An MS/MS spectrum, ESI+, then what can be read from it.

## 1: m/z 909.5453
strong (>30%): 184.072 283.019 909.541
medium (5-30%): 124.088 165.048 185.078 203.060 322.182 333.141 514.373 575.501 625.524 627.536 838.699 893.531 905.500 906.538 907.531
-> No confident match or formula. Retention 10.3 min.

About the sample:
MS platform: maXis 4G
Sample metadata: run type: blank
Study: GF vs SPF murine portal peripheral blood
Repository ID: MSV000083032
